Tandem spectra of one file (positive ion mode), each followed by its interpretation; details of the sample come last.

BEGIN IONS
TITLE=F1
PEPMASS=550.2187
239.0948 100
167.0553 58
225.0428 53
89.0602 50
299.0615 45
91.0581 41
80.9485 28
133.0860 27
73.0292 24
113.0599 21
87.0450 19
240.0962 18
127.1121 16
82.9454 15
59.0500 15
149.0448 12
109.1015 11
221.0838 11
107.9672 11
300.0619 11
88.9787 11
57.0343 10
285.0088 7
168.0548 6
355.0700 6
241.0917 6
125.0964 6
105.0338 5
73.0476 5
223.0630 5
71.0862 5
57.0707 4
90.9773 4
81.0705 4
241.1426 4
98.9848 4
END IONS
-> Fragments with one fitting formula: 89.0602 C4H9O2+, 87.0450 C4H7O2+, 73.0292 C3H5O2+, 59.0500 C3H7O+, 57.0343 C3H5O+. RT = 164 s

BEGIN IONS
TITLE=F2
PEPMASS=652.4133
89.0603 100 C4H9O2+
91.0580 74
133.0860 36
80.9484 35
167.0553 33 C5H11O6+
59.0500 26 C3H7O+
87.0445 23 C4H7O2+
285.0098 20 C7H9O12+
113.0598 19 C6H9O2+
107.9671 17
175.0751 13 C11H11O2+
73.0291 13 C3H5O2+
73.0476 13
239.0951 8
299.0619 8
344.9743 7
105.0341 7 C7H5O+
98.9845 7
82.9455 6
88.9785 5
359.0293 5
219.8683 4
57.0343 4 C3H5O+
149.0451 4 C5H9O5+
268.9772 4
360.0287 4
405.4740 4
225.0444 4
277.9002 4
490.8691 4
107.0708 3
118.0853 3
345.9722 3
120.0660 3
115.0757 3
88.0012 3
END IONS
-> Tentatively HO-PEG14-OH, OCCOCCOCCOCCOCCOCCOCCOCCOCCOCCOCCOCCOCCOCCO or a related isomer (C28H58O15, [M+NH4]+). RT = 165 s.
Candidates for C28H58O15 [M+NH4]+, with the chance of each: HO-PEG14-OH, OCCOCCOCCOCCOCCOCCOCCOCCOCCOCCOCCOCCOCCOCCO (0.43) | other (0.57)

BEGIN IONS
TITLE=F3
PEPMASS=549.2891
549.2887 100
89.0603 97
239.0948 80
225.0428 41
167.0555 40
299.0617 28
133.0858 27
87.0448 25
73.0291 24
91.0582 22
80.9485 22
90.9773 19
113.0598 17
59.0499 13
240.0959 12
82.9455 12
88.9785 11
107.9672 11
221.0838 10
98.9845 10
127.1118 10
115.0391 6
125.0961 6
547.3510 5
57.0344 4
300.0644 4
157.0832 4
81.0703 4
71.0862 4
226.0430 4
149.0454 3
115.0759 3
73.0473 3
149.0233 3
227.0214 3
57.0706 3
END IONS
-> Fragments with one fitting formula: 89.0603 C4H9O2+, 87.0448 C4H7O2+, 73.0291 C3H5O2+, 59.0499 C3H7O+. RT = 161 s

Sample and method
Species: Theonella swinhoei
MS platform: Q Exactive
Strain: yellow chemotype
Study: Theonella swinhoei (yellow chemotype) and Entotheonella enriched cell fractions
